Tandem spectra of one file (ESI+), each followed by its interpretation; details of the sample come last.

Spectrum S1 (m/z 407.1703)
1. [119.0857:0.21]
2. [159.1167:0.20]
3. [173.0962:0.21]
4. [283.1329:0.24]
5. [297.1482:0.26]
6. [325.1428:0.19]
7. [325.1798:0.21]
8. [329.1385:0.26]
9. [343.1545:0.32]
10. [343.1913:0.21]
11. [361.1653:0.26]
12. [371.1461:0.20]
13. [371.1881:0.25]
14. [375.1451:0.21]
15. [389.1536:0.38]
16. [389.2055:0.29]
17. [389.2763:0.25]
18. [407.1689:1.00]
Ion C21H27O8+, likely [M+H]+ of C21H26O8; structure open. (p = 0.85). Retention 393 s.
Peak formulas, by exact mass: m/z 119.0857 C9H11+; m/z 159.1167 C12H15+; m/z 173.0962 C12H13O+; m/z 283.1329 C18H19O3+; m/z 297.1482 C19H21O3+; m/z 325.1428 C20H21O4+ (loss of CH6O4); m/z 329.1385 C19H21O5+ (loss of C2H6O3); m/z 343.1545 C20H23O5+ (loss of CH2O2 + H2O); m/z 361.1653 C20H25O6+ (loss of CH2O2); m/z 375.1451 C20H23O7+ (loss of CH4O); m/z 407.1689 C21H27O8+ (precursor)

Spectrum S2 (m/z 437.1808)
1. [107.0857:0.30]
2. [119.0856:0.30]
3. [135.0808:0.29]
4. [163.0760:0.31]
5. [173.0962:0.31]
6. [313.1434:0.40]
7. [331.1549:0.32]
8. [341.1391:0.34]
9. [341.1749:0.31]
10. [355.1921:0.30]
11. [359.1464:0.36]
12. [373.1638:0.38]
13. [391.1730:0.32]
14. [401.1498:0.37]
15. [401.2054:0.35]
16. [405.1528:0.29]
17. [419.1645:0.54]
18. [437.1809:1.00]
Tentative composition C22H29O9+. (p = 0.81). Retention 395 s.
Possible structures for C22H28O9 [M+H]+ (probability): 37% holocanthone, CC(=O)OC1C(=O)OC2CC3C(C)=CC(=O)C(O)C3(C)C3C4(O)OCC23C1C(C)C4O; 63% not listed
Peak formulas, by exact mass: m/z 107.0857 C8H11+; m/z 119.0856 C9H11+; m/z 135.0808 C9H11O+; m/z 163.0760 C10H11O2+; m/z 173.0962 C12H13O+; m/z 313.1434 C19H21O4+; m/z 331.1549 C19H23O5+; m/z 341.1391 C20H21O5+ (loss of C2H8O4); m/z 341.1749 C21H25O4+ (loss of CH4O5); m/z 373.1638 C21H25O6+ (loss of CH2O2 + H2O); m/z 437.1809 C22H29O9+ (precursor)

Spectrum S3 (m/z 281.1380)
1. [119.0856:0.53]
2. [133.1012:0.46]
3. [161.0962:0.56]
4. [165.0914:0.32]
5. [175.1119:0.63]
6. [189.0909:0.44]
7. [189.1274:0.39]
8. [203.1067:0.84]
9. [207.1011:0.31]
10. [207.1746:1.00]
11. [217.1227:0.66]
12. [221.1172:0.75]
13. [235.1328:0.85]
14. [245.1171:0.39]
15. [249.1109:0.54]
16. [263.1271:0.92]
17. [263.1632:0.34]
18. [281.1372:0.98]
Ion C15H21O5+, likely [M+H]+ of C15H20O5; structure open. (p = 0.84). Retention 396 s.
Peak formulas, by exact mass: m/z 119.0856 C9H11+; m/z 133.1012 C10H13+; m/z 161.0962 C11H13O+; m/z 165.0914 C10H13O2+; m/z 175.1119 C12H15O+; m/z 189.0909 C12H13O2+ (loss of C3H8O3); m/z 189.1274 C13H17O+ (loss of C2H4O4); m/z 203.1067 C13H15O2+ (loss of C2H6O3); m/z 207.1011 C12H15O3+ (loss of C3H6O2); m/z 217.1227 C14H17O2+ (loss of CH2O2 + H2O); m/z 221.1172 C13H17O3+ (loss of C2H4O2); m/z 235.1328 C14H19O3+ (loss of CH2O2); m/z 245.1171 C15H17O3+ (loss of 2 H2O); m/z 263.1271 C15H19O4+ (loss of H2O); m/z 281.1372 C15H21O5+ (precursor)

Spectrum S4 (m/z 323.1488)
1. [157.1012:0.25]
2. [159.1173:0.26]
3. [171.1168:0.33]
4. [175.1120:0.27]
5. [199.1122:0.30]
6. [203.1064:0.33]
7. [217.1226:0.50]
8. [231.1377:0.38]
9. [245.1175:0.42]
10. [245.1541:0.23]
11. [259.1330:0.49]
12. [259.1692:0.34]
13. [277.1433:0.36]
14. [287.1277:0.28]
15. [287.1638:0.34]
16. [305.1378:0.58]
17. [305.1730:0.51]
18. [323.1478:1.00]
Ion C17H23O6+, likely [M+H]+ of C17H22O6; structure open. (p = 0.89). Retention 397 s.
Peak formulas, by exact mass: m/z 157.1012 C12H13+; m/z 159.1173 C12H15+; m/z 171.1168 C13H15+; m/z 175.1120 C12H15O+; m/z 199.1122 C14H15O+; m/z 203.1064 C13H15O2+; m/z 217.1226 C14H17O2+; m/z 231.1377 C15H19O2+ (loss of C2H4O4); m/z 245.1175 C15H17O3+ (loss of C2H6O3); m/z 245.1541 C16H21O2+ (loss of CH2O4); m/z 259.1330 C16H19O3+ (loss of CH2O2 + H2O); m/z 277.1433 C16H21O4+ (loss of CH2O2); m/z 287.1277 C17H19O4+ (loss of 2 H2O); m/z 305.1378 C17H21O5+ (loss of H2O); m/z 323.1478 C17H23O6+ (precursor)

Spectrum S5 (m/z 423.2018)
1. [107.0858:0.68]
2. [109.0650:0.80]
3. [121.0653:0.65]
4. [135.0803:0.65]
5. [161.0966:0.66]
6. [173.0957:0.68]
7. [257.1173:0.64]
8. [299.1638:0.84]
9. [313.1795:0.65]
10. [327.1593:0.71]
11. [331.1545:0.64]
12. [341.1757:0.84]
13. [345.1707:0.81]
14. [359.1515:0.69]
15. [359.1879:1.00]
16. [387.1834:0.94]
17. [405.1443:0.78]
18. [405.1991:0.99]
Tentative composition C22H31O8+. This scan alone may not settle the call. (p = 0.74). Retention 398 s.
Peak formulas, by exact mass: m/z 107.0858 C8H11+; m/z 109.0650 C7H9O+; m/z 121.0653 C8H9O+; m/z 135.0803 C9H11O+; m/z 161.0966 C11H13O+; m/z 173.0957 C12H13O+; m/z 257.1173 C16H17O3+; m/z 299.1638 C19H23O3+; m/z 313.1795 C20H25O3+; m/z 327.1593 C20H23O4+ (loss of C2H8O4); m/z 331.1545 C19H23O5+ (loss of C3H8O3); m/z 341.1757 C21H25O4+ (loss of CH6O4); m/z 345.1707 C20H25O5+ (loss of C2H6O3)

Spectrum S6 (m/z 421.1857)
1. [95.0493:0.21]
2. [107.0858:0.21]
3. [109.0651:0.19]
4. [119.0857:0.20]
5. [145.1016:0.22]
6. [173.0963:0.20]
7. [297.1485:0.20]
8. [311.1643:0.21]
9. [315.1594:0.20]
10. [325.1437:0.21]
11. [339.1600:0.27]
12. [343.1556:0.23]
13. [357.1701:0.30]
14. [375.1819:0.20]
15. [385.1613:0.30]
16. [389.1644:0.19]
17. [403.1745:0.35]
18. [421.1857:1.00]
Ion C22H29O8+, likely [M+H]+ of C22H28O8; structure open. (p = 0.84). Retention 398 s.
Possible structures for C22H28O8 [M+H]+ (probability): 10% CC1CC12C(=O)C1=C(C(=O)C2O)C2(C)CCCC(C)(CC(=O)O)C2C(O)C1OC=O; 90% not listed
Peak formulas, by exact mass: m/z 95.0493 C6H7O+; m/z 107.0858 C8H11+; m/z 109.0651 C7H9O+; m/z 119.0857 C9H11+; m/z 145.1016 C11H13+; m/z 173.0963 C12H13O+; m/z 297.1485 C19H21O3+; m/z 311.1643 C20H23O3+; m/z 315.1594 C19H23O4+; m/z 325.1437 C20H21O4+ (loss of C2H8O4); m/z 339.1600 C21H23O4+ (loss of CH6O4); m/z 343.1556 C20H23O5+ (loss of C2H6O3); m/z 357.1701 C21H25O5+ (loss of CH2O2 + H2O); m/z 375.1819 C21H27O6+ (loss of CH2O2); m/z 403.1745 C22H27O7+ (loss of H2O); m/z 421.1857 C22H29O8+ (precursor)

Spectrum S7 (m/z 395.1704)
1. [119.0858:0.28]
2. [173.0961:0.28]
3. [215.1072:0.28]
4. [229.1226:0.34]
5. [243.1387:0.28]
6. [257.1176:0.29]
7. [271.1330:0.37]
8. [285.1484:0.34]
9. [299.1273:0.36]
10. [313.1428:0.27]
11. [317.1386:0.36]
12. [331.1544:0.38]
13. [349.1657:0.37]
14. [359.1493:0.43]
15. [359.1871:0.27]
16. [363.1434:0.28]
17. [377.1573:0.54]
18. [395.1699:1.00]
Ion C20H27O8+, likely [M+H]+ of C20H26O8; structure open. (p = 0.85). Retention 399 s.
Peak formulas, by exact mass: m/z 119.0858 C9H11+; m/z 173.0961 C12H13O+; m/z 215.1072 C14H15O2+; m/z 229.1226 C15H17O2+; m/z 243.1387 C16H19O2+; m/z 257.1176 C16H17O3+; m/z 271.1330 C17H19O3+; m/z 285.1484 C18H21O3+; m/z 299.1273 C18H19O4+ (loss of C2H8O4); m/z 313.1428 C19H21O4+ (loss of CH6O4); m/z 317.1386 C18H21O5+ (loss of C2H6O3); m/z 331.1544 C19H23O5+ (loss of CH2O2 + H2O); m/z 349.1657 C19H25O6+ (loss of CH2O2); m/z 359.1493 C20H23O6+ (loss of 2 H2O); m/z 363.1434 C19H23O7+ (loss of CH4O); m/z 395.1699 C20H27O8+ (precursor)

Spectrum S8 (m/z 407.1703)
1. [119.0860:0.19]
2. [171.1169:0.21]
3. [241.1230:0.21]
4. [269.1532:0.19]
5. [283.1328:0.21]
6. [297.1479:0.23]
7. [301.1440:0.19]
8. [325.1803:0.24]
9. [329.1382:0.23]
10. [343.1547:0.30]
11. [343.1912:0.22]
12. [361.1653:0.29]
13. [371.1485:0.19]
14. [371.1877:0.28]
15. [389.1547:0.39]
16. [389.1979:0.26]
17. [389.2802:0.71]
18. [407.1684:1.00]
Ion C21H27O8+, likely [M+H]+ of C21H26O8; structure open. (p = 0.82). Retention 399 s.
Peak formulas, by exact mass: m/z 119.0860 C9H11+; m/z 171.1169 C13H15+; m/z 241.1230 C16H17O2+; m/z 269.1532 C18H21O2+; m/z 283.1328 C18H19O3+; m/z 297.1479 C19H21O3+; m/z 301.1440 C18H21O4+; m/z 329.1382 C19H21O5+ (loss of C2H6O3); m/z 343.1547 C20H23O5+ (loss of CH2O2 + H2O); m/z 361.1653 C20H25O6+ (loss of CH2O2); m/z 371.1485 C21H23O6+ (loss of 2 H2O); m/z 407.1684 C21H27O8+ (precursor)

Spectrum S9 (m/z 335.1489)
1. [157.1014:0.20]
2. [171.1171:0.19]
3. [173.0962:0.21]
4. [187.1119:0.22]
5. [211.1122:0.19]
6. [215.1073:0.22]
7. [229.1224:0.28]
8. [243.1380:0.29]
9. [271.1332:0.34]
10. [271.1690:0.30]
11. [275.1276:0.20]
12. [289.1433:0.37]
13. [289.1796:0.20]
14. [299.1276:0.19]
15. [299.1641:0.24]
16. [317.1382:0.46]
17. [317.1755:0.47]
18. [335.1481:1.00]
Ion C18H23O6+, likely [M+H]+ of C18H22O6; structure open. (p = 0.75). Retention 399 s.
Peak formulas, by exact mass: m/z 157.1014 C12H13+; m/z 171.1171 C13H15+; m/z 173.0962 C12H13O+; m/z 187.1119 C13H15O+; m/z 211.1122 C15H15O+; m/z 215.1073 C14H15O2+; m/z 229.1224 C15H17O2+; m/z 243.1380 C16H19O2+ (loss of C2H4O4); m/z 271.1332 C17H19O3+ (loss of CH2O2 + H2O); m/z 275.1276 C16H19O4+ (loss of C2H4O2); m/z 289.1433 C17H21O4+ (loss of CH2O2); m/z 299.1276 C18H19O4+ (loss of 2 H2O); m/z 317.1382 C18H21O5+ (loss of H2O); m/z 335.1481 C18H23O6+ (precursor)

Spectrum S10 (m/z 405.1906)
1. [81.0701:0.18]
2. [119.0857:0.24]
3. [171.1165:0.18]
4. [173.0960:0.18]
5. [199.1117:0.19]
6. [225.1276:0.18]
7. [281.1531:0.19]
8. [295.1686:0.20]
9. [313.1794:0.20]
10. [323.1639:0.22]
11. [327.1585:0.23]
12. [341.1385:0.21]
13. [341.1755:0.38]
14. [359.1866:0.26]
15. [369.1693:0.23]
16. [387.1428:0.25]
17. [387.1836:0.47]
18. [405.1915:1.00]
Ion C22H29O7+, likely [M+H]+ of C22H28O7; structure open. (p = 0.83). Retention 400 s.
Peak formulas, by exact mass: m/z 81.0701 C6H9+; m/z 119.0857 C9H11+; m/z 171.1165 C13H15+; m/z 173.0960 C12H13O+; m/z 199.1117 C14H15O+; m/z 225.1276 C16H17O+; m/z 281.1531 C19H21O2+; m/z 295.1686 C20H23O2+; m/z 313.1794 C20H25O3+ (loss of C2H4O4); m/z 323.1639 C21H23O3+ (loss of CH6O4); m/z 327.1585 C20H23O4+ (loss of C2H6O3); m/z 341.1385 C20H21O5+ (loss of C2H8O2); m/z 341.1755 C21H25O4+ (loss of CH2O2 + H2O); m/z 359.1866 C21H27O5+ (loss of CH2O2); m/z 369.1693 C22H25O5+ (loss of 2 H2O); m/z 405.1915 C22H29O7+ (precursor)

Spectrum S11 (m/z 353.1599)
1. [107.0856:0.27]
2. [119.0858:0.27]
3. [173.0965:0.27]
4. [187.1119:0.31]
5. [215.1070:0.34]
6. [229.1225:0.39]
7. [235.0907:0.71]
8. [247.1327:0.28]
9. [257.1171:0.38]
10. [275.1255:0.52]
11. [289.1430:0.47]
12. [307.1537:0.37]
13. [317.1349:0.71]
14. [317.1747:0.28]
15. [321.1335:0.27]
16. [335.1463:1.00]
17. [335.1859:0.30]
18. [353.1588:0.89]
Ion C18H25O7+, likely [M+H]+ of C18H24O7; structure open. (p = 0.87). Retention 400 s.
Peak formulas, by exact mass: m/z 107.0856 C8H11+; m/z 119.0858 C9H11+; m/z 173.0965 C12H13O+; m/z 187.1119 C13H15O+; m/z 215.1070 C14H15O2+; m/z 229.1225 C15H17O2+; m/z 247.1327 C15H19O3+; m/z 257.1171 C16H17O3+ (loss of C2H8O4); m/z 289.1430 C17H21O4+ (loss of CH2O2 + H2O); m/z 307.1537 C17H23O5+ (loss of CH2O2); m/z 321.1335 C17H21O6+ (loss of CH4O); m/z 353.1588 C18H25O7+ (precursor)

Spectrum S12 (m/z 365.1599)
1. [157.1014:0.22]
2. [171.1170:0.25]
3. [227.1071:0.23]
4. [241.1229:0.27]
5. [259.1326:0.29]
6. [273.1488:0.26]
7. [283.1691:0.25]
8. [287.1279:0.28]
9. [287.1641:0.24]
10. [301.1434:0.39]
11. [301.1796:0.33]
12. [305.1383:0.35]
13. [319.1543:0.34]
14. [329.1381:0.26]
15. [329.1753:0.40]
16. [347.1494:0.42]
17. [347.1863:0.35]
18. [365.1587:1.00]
Ion C19H25O7+, likely [M+H]+ of C19H24O7; structure open. (p = 0.88). Retention 403 s.
Peak formulas, by exact mass: m/z 157.1014 C12H13+; m/z 171.1170 C13H15+; m/z 227.1071 C15H15O2+; m/z 241.1229 C16H17O2+; m/z 259.1326 C16H19O3+; m/z 273.1488 C17H21O3+ (loss of C2H4O4); m/z 287.1279 C17H19O4+ (loss of C2H6O3); m/z 287.1641 C18H23O3+ (loss of CH2O4); m/z 301.1434 C18H21O4+ (loss of CH2O2 + H2O); m/z 305.1383 C17H21O5+ (loss of C2H4O2); m/z 319.1543 C18H23O5+ (loss of CH2O2); m/z 329.1381 C19H21O5+ (loss of 2 H2O); m/z 347.1494 C19H23O6+ (loss of H2O); m/z 365.1587 C19H25O7+ (precursor)

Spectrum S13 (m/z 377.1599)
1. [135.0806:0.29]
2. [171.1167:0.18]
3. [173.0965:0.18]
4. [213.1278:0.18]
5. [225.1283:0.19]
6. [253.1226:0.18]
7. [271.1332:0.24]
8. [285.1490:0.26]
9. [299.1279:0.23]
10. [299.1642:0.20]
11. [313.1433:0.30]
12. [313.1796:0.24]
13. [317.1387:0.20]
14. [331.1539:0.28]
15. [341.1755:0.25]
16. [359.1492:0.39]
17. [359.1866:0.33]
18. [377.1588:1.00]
Ion C20H25O7+, likely [M+H]+ of C20H24O7; structure open. (p = 0.76). Retention 403 s.
Peak formulas, by exact mass: m/z 135.0806 C9H11O+; m/z 171.1167 C13H15+; m/z 173.0965 C12H13O+; m/z 213.1278 C15H17O+; m/z 225.1283 C16H17O+; m/z 253.1226 C17H17O2+; m/z 271.1332 C17H19O3+; m/z 285.1490 C18H21O3+ (loss of C2H4O4); m/z 299.1279 C18H19O4+ (loss of C2H6O3); m/z 299.1642 C19H23O3+ (loss of CH2O4); m/z 313.1433 C19H21O4+ (loss of CH2O2 + H2O); m/z 317.1387 C18H21O5+ (loss of C2H4O2); m/z 331.1539 C19H23O5+ (loss of CH2O2); m/z 359.1492 C20H23O6+ (loss of H2O); m/z 377.1588 C20H25O7+ (precursor)

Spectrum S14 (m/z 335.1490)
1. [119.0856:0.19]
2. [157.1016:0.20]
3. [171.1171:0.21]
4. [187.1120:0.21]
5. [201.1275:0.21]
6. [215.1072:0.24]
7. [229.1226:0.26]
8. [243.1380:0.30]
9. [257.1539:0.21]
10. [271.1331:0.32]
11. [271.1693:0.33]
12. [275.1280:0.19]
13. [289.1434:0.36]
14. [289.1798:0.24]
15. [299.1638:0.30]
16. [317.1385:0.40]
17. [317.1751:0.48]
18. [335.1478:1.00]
Composition C18H23O6+; not identified further. (p = 0.99). Retention 405 s.
Peak formulas, by exact mass: m/z 119.0856 C9H11+; m/z 157.1016 C12H13+; m/z 171.1171 C13H15+; m/z 187.1120 C13H15O+; m/z 201.1275 C14H17O+; m/z 215.1072 C14H15O2+; m/z 229.1226 C15H17O2+; m/z 243.1380 C16H19O2+ (loss of C2H4O4); m/z 257.1539 C17H21O2+ (loss of CH2O4); m/z 271.1331 C17H19O3+ (loss of CH2O2 + H2O); m/z 275.1280 C16H19O4+ (loss of C2H4O2); m/z 289.1434 C17H21O4+ (loss of CH2O2); m/z 317.1385 C18H21O5+ (loss of H2O); m/z 335.1478 C18H23O6+ (precursor)

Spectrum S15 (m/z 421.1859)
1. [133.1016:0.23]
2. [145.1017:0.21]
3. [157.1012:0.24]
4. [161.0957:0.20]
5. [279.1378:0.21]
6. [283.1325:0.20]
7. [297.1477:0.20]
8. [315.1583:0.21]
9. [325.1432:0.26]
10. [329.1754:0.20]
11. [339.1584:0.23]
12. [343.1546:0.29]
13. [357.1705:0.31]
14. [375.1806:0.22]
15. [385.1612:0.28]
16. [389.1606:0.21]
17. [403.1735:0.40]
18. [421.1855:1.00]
Ion C22H29O8+, likely [M+H]+ of C22H28O8; structure open. (p = 0.85). Retention 406 s.
Possible structures for C22H28O8 [M+H]+ (probability): 10% CC1CC12C(=O)C1=C(C(=O)C2O)C2(C)CCCC(C)(CC(=O)O)C2C(O)C1OC=O; 90% not listed
Peak formulas, by exact mass: m/z 133.1016 C10H13+; m/z 145.1017 C11H13+; m/z 157.1012 C12H13+; m/z 161.0957 C11H13O+; m/z 279.1378 C19H19O2+; m/z 283.1325 C18H19O3+; m/z 297.1477 C19H21O3+; m/z 315.1583 C19H23O4+; m/z 325.1432 C20H21O4+ (loss of C2H8O4); m/z 329.1754 C20H25O4+ (loss of C2H4O4); m/z 339.1584 C21H23O4+ (loss of CH6O4); m/z 343.1546 C20H23O5+ (loss of C2H6O3); m/z 357.1705 C21H25O5+ (loss of CH2O2 + H2O); m/z 375.1806 C21H27O6+ (loss of CH2O2); m/z 389.1606 C21H25O7+ (loss of CH4O); m/z 421.1855 C22H29O8+ (precursor)

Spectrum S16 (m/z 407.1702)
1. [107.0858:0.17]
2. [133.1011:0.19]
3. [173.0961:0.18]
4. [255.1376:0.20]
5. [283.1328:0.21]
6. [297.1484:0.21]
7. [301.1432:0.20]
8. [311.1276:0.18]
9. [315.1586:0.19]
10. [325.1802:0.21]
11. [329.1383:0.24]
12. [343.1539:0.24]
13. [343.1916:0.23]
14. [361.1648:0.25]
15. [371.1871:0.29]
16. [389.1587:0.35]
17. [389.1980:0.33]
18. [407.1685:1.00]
Ion C21H27O8+, likely [M+H]+ of C21H26O8; structure open. (p = 0.77). Retention 407 s.
Peak formulas, by exact mass: m/z 107.0858 C8H11+; m/z 133.1011 C10H13+; m/z 173.0961 C12H13O+; m/z 255.1376 C17H19O2+; m/z 283.1328 C18H19O3+; m/z 297.1484 C19H21O3+; m/z 301.1432 C18H21O4+; m/z 311.1276 C19H19O4+ (loss of C2H8O4); m/z 315.1586 C19H23O4+ (loss of C2H4O4); m/z 329.1383 C19H21O5+ (loss of C2H6O3); m/z 343.1539 C20H23O5+ (loss of CH2O2 + H2O); m/z 361.1648 C20H25O6+ (loss of CH2O2); m/z 389.1587 C21H25O7+ (loss of H2O); m/z 407.1685 C21H27O8+ (precursor)

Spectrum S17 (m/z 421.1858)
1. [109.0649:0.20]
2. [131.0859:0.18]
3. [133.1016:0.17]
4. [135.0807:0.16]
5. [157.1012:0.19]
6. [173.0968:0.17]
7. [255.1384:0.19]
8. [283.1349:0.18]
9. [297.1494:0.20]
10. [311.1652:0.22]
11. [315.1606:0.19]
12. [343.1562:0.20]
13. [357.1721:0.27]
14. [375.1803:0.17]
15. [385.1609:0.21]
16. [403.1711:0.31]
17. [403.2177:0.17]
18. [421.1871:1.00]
Ion C22H29O8+, likely [M+H]+ of C22H28O8; structure open. (p = 0.84). Retention 413 s.
Possible structures for C22H28O8 [M+H]+ (probability): 10% CC1CC12C(=O)C1=C(C(=O)C2O)C2(C)CCCC(C)(CC(=O)O)C2C(O)C1OC=O; 90% not listed
Peak formulas, by exact mass: m/z 109.0649 C7H9O+; m/z 131.0859 C10H11+; m/z 133.1016 C10H13+; m/z 135.0807 C9H11O+; m/z 157.1012 C12H13+; m/z 173.0968 C12H13O+; m/z 255.1384 C17H19O2+; m/z 297.1494 C19H21O3+; m/z 311.1652 C20H23O3+; m/z 315.1606 C19H23O4+; m/z 375.1803 C21H27O6+ (loss of CH2O2); m/z 421.1871 C22H29O8+ (precursor)

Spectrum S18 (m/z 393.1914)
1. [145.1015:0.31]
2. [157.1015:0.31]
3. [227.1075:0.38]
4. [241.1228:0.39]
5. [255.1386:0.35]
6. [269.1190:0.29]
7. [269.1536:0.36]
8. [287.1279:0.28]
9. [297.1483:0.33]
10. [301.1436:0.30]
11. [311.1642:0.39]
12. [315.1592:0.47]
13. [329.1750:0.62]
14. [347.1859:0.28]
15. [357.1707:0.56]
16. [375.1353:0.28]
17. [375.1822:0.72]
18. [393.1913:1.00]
Ion C21H29O7+, likely [M+H]+ of C21H28O7; structure open. Class: Prenol lipids. (p = 0.86). Retention 416 s.
Peak formulas, by exact mass: m/z 145.1015 C11H13+; m/z 157.1015 C12H13+; m/z 227.1075 C15H15O2+; m/z 241.1228 C16H17O2+; m/z 255.1386 C17H19O2+; m/z 269.1536 C18H21O2+; m/z 287.1279 C17H19O4+; m/z 297.1483 C19H21O3+ (loss of C2H8O4); m/z 301.1436 C18H21O4+ (loss of C3H8O3); m/z 311.1642 C20H23O3+ (loss of CH6O4); m/z 315.1592 C19H23O4+ (loss of C2H6O3); m/z 329.1750 C20H25O4+ (loss of CH2O2 + H2O); m/z 347.1859 C20H27O5+ (loss of CH2O2); m/z 357.1707 C21H25O5+ (loss of 2 H2O); m/z 375.1822 C21H27O6+ (loss of H2O); m/z 393.1913 C21H29O7+ (precursor)

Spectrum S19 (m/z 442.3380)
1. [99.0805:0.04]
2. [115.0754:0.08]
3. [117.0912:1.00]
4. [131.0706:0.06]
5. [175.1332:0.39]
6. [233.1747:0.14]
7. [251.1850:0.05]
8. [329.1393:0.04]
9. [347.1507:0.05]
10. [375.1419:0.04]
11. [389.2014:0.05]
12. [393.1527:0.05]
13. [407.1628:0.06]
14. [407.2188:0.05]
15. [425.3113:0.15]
Likely PPG (7), CC(O)COC(C)COC(C)COC(C)COC(C)COC(C)COC(C)CO (C21H44O8, [M+NH4]+). Class: Organooxygen compounds. (p = 0.72). Retention 417 s.
Possible structures for C21H44O8 [M+NH4]+ (probability): 72% PPG (7), CC(O)COC(C)COC(C)COC(C)COC(C)COC(C)COC(C)CO; 4% CC(O)COCC(C)OCC(C)OCC(C)OCC(C)OCC(C)OCC(C)O; 24% not listed
Peak formulas, by exact mass: m/z 99.0805 C6H11O+; m/z 115.0754 C6H11O2+; m/z 117.0912 C6H13O2+; m/z 131.0706 C6H11O3+; m/z 175.1332 C9H19O3+; m/z 233.1747 C12H25O4+; m/z 251.1850 C12H27O5+; m/z 425.3113 C21H45O8+ (loss of NH3)

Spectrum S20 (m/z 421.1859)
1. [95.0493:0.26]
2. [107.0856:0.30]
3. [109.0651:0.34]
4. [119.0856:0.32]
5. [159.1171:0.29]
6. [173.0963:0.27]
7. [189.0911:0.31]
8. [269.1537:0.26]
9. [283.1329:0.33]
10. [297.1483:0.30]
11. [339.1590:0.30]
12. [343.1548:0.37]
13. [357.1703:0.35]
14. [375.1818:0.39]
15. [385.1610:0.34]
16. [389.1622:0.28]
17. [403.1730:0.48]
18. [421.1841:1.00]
Ion C22H29O8+, likely [M+H]+ of C22H28O8; structure open. (p = 0.87). Retention 420 s.
Peak formulas, by exact mass: m/z 95.0493 C6H7O+; m/z 107.0856 C8H11+; m/z 109.0651 C7H9O+; m/z 119.0856 C9H11+; m/z 159.1171 C12H15+; m/z 173.0963 C12H13O+; m/z 189.0911 C12H13O2+; m/z 269.1537 C18H21O2+; m/z 283.1329 C18H19O3+; m/z 297.1483 C19H21O3+; m/z 339.1590 C21H23O4+ (loss of CH6O4); m/z 343.1548 C20H23O5+ (loss of C2H6O3); m/z 357.1703 C21H25O5+ (loss of CH2O2 + H2O); m/z 375.1818 C21H27O6+ (loss of CH2O2); m/z 421.1841 C22H29O8+ (precursor)

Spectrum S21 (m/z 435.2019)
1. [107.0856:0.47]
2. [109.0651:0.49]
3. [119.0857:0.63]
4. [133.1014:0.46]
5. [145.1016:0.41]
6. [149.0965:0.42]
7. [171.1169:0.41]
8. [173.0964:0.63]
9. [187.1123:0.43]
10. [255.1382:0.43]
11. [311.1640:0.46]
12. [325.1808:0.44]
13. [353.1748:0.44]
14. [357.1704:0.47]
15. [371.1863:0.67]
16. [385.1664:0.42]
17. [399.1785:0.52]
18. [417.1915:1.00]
Tentative composition C23H31O8+. (p = 0.64). Retention 424 s.
Peak formulas, by exact mass: m/z 107.0856 C8H11+; m/z 109.0651 C7H9O+; m/z 119.0857 C9H11+; m/z 133.1014 C10H13+; m/z 145.1016 C11H13+; m/z 149.0965 C10H13O+; m/z 171.1169 C13H15+; m/z 173.0964 C12H13O+; m/z 187.1123 C13H15O+; m/z 255.1382 C17H19O2+; m/z 311.1640 C20H23O3+; m/z 325.1808 C21H25O3+; m/z 353.1748 C22H25O4+ (loss of CH6O4); m/z 357.1704 C21H25O5+ (loss of C2H6O3); m/z 371.1863 C22H27O5+ (loss of CH2O2 + H2O); m/z 385.1664 C22H25O6+ (loss of CH6O2); m/z 417.1915 C23H29O7+ (loss of H2O)

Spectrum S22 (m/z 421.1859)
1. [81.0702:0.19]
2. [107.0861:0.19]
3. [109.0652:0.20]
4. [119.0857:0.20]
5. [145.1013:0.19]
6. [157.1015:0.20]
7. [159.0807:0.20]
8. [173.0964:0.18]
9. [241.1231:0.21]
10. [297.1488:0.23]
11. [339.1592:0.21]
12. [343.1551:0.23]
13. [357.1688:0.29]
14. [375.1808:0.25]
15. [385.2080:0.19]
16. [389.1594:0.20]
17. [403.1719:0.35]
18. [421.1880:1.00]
Ion C22H29O8+, likely [M+H]+ of C22H28O8; structure open. (p = 0.84). Retention 427 s.
Possible structures for C22H28O8 [M+H]+ (probability): 10% CC1CC12C(=O)C1=C(C(=O)C2O)C2(C)CCCC(C)(CC(=O)O)C2C(O)C1OC=O; 90% not listed
Peak formulas, by exact mass: m/z 81.0702 C6H9+; m/z 107.0861 C8H11+; m/z 109.0652 C7H9O+; m/z 119.0857 C9H11+; m/z 145.1013 C11H13+; m/z 157.1015 C12H13+; m/z 159.0807 C11H11O+; m/z 173.0964 C12H13O+; m/z 241.1231 C16H17O2+; m/z 297.1488 C19H21O3+; m/z 339.1592 C21H23O4+ (loss of CH6O4); m/z 343.1551 C20H23O5+ (loss of C2H6O3); m/z 357.1688 C21H25O5+ (loss of CH2O2 + H2O); m/z 375.1808 C21H27O6+ (loss of CH2O2); m/z 389.1594 C21H25O7+ (loss of CH4O); m/z 421.1880 C22H29O8+ (precursor)

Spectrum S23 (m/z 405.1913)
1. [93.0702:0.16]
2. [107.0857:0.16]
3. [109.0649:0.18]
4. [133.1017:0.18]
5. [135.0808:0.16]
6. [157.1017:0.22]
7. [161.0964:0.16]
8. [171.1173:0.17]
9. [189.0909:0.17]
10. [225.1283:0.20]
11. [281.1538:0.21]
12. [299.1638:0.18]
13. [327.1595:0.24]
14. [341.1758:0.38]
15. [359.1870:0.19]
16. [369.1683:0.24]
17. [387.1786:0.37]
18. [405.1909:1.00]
Ion C22H29O7+, likely [M+H]+ of C22H28O7; structure open. (p = 0.82). Retention 430 s.
Peak formulas, by exact mass: m/z 93.0702 C7H9+; m/z 107.0857 C8H11+; m/z 109.0649 C7H9O+; m/z 133.1017 C10H13+; m/z 135.0808 C9H11O+; m/z 157.1017 C12H13+; m/z 161.0964 C11H13O+; m/z 171.1173 C13H15+; m/z 189.0909 C12H13O2+; m/z 225.1283 C16H17O+; m/z 281.1538 C19H21O2+; m/z 299.1638 C19H23O3+; m/z 327.1595 C20H23O4+ (loss of C2H6O3); m/z 341.1758 C21H25O4+ (loss of CH2O2 + H2O); m/z 359.1870 C21H27O5+ (loss of CH2O2); m/z 405.1909 C22H29O7+ (precursor)

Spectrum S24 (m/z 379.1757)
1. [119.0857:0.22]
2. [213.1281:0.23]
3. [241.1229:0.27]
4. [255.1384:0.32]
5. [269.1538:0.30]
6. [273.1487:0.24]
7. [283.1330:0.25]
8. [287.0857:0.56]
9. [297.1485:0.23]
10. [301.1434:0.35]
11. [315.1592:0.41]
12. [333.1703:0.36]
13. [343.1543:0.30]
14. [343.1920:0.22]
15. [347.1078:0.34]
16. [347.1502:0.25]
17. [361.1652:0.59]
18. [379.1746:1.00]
Ion C20H27O7+, likely [M+H]+ of C20H26O7; structure open. (p = 0.88). Retention 431 s.
Peak formulas, by exact mass: m/z 119.0857 C9H11+; m/z 213.1281 C15H17O+; m/z 241.1229 C16H17O2+; m/z 255.1384 C17H19O2+; m/z 269.1538 C18H21O2+; m/z 273.1487 C17H21O3+; m/z 283.1330 C18H19O3+ (loss of C2H8O4); m/z 297.1485 C19H21O3+ (loss of CH6O4); m/z 301.1434 C18H21O4+ (loss of C2H6O3); m/z 315.1592 C19H23O4+ (loss of CH2O2 + H2O); m/z 333.1703 C19H25O5+ (loss of CH2O2); m/z 343.1543 C20H23O5+ (loss of 2 H2O); m/z 347.1502 C19H23O6+ (loss of CH4O); m/z 361.1652 C20H25O6+ (loss of H2O); m/z 379.1746 C20H27O7+ (precursor)

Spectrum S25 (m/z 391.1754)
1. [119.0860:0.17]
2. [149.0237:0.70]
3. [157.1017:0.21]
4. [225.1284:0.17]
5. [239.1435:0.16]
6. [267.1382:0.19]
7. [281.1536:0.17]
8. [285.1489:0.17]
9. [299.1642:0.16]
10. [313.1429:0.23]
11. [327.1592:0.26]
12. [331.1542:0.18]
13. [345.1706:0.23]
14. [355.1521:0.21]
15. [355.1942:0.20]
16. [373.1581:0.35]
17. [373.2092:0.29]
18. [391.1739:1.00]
Ion C21H27O7+, likely [M+H]+ of C21H26O7; structure open. (p = 0.78). Retention 438 s.
Possible structures for C21H26O7 [M+H]+ (probability): 18% Salvinorin B, COC(=O)C1CC(O)C(=O)C2C1(C)CCC1C(=O)OC(c3ccoc3)CC12C; 82% not listed
Peak formulas, by exact mass: m/z 119.0860 C9H11+; m/z 149.0237 C8H5O3+; m/z 157.1017 C12H13+; m/z 225.1284 C16H17O+; m/z 239.1435 C17H19O+; m/z 267.1382 C18H19O2+; m/z 281.1536 C19H21O2+; m/z 285.1489 C18H21O3+; m/z 299.1642 C19H23O3+ (loss of C2H4O4); m/z 313.1429 C19H21O4+ (loss of C2H6O3); m/z 327.1592 C20H23O4+ (loss of CH2O2 + H2O); m/z 331.1542 C19H23O5+ (loss of C2H4O2); m/z 345.1706 C20H25O5+ (loss of CH2O2); m/z 391.1739 C21H27O7+ (precursor)

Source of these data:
Source given for the study: environmental samples
Mass spectrometer: Q-Exactive
Preparation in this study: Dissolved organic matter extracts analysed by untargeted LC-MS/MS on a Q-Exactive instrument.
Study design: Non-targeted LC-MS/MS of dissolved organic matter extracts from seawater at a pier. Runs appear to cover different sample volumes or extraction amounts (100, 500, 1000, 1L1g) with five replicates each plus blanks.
Method: Q-Exactive LC-MS/MS
Material: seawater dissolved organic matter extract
Dataset: DOM Scripps Pier - 02162016
